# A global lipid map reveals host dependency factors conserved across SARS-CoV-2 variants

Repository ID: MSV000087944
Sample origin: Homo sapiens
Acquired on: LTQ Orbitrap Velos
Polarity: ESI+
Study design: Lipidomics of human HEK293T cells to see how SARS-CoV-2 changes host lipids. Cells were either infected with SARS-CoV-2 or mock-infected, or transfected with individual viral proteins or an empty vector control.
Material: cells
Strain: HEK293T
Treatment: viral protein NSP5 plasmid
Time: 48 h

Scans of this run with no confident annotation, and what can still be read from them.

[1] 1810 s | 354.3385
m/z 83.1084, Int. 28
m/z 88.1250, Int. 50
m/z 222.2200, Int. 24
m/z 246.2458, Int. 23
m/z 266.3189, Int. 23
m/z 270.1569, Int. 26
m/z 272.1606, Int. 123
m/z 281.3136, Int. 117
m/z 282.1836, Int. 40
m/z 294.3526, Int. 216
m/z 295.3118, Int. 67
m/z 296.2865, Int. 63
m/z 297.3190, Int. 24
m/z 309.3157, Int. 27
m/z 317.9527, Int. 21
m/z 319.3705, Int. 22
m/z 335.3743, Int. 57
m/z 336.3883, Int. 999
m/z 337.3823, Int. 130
Best ion formula, uncertain: C22H44NO2+. Much of the strong signal is not assigned to this ion.

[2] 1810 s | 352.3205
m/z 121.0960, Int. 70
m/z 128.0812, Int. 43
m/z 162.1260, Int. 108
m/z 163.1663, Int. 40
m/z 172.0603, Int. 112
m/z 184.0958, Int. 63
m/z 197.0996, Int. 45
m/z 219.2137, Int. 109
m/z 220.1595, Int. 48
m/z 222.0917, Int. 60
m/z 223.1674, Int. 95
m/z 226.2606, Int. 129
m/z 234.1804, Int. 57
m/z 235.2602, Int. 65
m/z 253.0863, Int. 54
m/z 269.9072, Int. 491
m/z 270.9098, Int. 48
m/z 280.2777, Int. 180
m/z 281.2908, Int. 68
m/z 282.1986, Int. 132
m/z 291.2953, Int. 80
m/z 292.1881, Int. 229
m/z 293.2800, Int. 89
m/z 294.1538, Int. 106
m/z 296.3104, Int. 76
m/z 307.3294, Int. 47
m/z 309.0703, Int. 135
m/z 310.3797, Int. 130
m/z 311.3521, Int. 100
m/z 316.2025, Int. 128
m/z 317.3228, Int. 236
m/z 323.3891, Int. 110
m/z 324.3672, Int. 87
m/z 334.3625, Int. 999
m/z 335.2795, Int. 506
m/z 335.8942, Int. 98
Composition C20H43NNaO2+; not identified further. This ion alone may not settle the call. Much of the strong signal is not assigned to this ion.

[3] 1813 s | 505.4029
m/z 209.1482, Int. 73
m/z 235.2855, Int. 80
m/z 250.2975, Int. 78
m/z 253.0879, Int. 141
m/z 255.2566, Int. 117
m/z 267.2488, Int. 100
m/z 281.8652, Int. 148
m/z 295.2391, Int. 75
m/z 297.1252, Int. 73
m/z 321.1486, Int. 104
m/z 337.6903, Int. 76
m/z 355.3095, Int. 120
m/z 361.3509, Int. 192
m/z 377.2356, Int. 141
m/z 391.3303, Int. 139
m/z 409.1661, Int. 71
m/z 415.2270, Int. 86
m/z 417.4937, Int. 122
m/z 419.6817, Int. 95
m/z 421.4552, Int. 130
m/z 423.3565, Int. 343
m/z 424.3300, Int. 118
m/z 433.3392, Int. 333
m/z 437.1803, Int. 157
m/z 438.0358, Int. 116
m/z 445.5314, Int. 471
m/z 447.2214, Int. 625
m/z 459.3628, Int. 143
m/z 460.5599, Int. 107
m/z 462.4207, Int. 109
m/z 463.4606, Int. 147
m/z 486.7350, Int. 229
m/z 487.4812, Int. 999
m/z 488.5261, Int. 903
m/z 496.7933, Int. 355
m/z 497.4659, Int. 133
Best ion formula, uncertain: C30H53N2O4+. A better scan would help confirm this. Much of the strong signal is not assigned to this ion.

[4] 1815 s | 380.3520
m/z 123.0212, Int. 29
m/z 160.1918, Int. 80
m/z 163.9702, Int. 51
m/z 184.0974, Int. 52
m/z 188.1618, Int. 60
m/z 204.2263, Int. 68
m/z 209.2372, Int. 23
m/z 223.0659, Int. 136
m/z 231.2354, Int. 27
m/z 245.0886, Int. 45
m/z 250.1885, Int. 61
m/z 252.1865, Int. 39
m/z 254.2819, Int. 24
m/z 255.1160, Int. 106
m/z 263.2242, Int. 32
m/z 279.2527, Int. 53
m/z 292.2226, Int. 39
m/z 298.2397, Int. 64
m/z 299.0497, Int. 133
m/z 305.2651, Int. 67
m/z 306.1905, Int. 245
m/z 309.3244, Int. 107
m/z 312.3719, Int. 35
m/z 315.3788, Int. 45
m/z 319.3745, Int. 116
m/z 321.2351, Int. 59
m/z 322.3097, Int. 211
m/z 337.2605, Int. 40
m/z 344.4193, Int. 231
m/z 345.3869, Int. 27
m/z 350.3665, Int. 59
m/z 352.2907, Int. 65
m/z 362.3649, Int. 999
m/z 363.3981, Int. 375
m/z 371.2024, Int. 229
Best ion formula, uncertain: C22H47NNaO2+. This ion alone may not settle the call. Much of the strong signal is not assigned to this ion.

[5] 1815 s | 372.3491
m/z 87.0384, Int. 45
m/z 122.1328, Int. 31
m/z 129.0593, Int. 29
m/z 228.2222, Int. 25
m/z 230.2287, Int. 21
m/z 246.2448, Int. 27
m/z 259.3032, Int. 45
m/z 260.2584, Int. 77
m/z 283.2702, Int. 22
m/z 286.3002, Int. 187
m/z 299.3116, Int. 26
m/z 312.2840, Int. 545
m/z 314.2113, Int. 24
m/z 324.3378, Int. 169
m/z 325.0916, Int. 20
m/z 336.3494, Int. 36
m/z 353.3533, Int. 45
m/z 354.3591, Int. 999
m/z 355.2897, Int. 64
Best ion formula, uncertain: C22H46NO3+. Much of the strong signal is not assigned to this ion.

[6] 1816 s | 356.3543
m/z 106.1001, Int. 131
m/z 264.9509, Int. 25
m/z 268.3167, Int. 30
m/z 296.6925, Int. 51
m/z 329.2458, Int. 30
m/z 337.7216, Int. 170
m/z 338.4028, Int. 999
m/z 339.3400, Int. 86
Composition C22H46NO2+; not identified further. Much of the strong signal is not assigned to this ion.

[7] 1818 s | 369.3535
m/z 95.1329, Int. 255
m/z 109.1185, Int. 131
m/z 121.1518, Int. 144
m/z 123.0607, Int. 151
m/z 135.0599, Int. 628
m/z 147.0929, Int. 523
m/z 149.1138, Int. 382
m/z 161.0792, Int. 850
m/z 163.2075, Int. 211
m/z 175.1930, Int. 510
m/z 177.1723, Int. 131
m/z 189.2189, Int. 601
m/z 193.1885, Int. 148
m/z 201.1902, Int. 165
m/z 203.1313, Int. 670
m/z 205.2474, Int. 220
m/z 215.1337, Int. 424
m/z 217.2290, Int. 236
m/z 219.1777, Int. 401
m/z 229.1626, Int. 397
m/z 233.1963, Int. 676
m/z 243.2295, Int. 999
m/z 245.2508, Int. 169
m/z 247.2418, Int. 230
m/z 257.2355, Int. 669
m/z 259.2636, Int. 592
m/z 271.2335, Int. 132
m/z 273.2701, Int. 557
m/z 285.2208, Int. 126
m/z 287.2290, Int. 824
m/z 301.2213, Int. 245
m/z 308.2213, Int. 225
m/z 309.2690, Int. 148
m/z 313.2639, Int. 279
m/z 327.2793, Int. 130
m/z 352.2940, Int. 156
Composition C27H45+; not identified further. A better scan would help confirm this. Much of the strong signal is not assigned to this ion.

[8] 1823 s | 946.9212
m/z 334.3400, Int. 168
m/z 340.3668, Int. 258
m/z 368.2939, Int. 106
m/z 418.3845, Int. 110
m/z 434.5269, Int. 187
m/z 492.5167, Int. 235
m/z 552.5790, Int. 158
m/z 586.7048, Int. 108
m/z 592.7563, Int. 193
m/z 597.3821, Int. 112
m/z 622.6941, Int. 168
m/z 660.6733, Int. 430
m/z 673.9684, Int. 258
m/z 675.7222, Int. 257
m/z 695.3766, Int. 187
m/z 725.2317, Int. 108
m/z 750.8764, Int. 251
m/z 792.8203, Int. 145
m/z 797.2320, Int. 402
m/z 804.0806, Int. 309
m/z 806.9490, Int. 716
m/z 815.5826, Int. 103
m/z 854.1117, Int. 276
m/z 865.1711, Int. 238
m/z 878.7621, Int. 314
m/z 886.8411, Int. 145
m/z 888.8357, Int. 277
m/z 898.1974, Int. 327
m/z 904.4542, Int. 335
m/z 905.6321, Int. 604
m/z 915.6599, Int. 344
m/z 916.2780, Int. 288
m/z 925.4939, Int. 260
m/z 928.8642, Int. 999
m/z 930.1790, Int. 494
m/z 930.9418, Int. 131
Best ion formula, uncertain: C61H120NO5+. A better scan would help confirm this.

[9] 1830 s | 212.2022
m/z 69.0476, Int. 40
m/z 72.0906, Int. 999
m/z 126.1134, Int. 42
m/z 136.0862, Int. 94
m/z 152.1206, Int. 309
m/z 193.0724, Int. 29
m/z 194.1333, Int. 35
Best ion formula, uncertain: C13H26NO+. Much of the strong signal is not assigned to this ion.

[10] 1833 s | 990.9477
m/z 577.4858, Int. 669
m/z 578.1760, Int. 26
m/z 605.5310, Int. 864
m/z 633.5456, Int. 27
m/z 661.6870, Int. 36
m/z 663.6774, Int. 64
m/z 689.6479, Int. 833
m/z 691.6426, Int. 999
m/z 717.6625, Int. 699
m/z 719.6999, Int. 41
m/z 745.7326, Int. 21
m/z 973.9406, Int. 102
Composition C63H124NO6+; not identified further.

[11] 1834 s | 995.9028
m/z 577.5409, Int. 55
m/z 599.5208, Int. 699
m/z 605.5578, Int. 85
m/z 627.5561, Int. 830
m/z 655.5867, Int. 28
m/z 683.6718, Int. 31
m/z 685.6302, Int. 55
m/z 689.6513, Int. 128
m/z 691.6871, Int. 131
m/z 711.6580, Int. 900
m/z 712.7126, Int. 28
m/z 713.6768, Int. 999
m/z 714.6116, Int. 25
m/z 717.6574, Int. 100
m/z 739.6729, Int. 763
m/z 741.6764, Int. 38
Best ion formula, uncertain: C65H119O6+. A better scan would help confirm this.

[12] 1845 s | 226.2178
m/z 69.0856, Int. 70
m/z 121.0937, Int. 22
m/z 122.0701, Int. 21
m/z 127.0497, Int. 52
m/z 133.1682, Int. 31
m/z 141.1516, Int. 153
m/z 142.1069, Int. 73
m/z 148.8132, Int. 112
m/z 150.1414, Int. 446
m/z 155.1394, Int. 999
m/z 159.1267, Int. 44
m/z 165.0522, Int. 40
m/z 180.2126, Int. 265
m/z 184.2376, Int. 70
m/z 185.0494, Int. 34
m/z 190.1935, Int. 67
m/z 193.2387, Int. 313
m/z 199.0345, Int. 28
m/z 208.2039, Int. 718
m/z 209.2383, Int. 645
Best ion formula, uncertain: C14H28NO+. A better scan would help confirm this. Much of the strong signal is not assigned to this ion.

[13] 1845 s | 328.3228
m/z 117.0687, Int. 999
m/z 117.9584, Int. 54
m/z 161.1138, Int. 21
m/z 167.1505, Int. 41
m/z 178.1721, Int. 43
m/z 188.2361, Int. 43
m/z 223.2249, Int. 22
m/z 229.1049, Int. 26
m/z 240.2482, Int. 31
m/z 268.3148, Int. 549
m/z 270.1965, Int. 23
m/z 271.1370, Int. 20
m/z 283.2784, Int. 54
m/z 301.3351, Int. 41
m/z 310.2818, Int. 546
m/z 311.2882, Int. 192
Best ion formula, uncertain: C20H42NO2+.

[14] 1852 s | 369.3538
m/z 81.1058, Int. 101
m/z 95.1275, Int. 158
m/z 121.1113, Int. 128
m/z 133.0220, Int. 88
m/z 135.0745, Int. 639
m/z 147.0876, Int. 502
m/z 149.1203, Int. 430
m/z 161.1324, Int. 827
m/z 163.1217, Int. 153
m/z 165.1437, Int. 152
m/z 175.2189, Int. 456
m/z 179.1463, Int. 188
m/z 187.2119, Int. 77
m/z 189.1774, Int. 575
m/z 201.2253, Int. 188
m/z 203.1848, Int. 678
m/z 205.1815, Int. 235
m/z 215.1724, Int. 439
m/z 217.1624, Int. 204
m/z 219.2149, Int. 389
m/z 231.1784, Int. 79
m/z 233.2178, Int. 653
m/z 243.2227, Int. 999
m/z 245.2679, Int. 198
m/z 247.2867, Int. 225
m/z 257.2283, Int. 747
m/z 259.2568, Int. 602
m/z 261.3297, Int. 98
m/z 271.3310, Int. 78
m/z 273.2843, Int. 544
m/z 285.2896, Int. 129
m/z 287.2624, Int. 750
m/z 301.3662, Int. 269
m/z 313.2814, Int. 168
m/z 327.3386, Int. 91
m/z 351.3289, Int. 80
Composition C27H45+; not identified further. A better scan would help confirm this. Much of the strong signal is not assigned to this ion.

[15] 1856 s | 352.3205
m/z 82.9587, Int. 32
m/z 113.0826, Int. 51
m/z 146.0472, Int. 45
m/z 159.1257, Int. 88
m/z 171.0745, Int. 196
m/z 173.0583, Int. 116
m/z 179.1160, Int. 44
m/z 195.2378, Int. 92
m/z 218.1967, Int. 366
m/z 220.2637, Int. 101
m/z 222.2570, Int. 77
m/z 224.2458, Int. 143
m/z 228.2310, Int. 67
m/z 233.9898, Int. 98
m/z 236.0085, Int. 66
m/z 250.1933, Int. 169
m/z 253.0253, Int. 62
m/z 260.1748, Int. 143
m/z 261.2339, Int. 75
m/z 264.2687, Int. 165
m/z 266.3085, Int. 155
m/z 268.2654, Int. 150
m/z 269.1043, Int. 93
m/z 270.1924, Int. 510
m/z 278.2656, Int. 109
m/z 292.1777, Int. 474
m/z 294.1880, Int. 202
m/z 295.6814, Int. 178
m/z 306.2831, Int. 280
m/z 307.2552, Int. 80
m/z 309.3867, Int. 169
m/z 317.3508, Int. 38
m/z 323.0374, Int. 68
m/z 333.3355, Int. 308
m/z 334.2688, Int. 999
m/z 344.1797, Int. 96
Best ion formula, uncertain: C20H43NNaO2+. This ion alone may not settle the call. Much of the strong signal is not assigned to this ion.
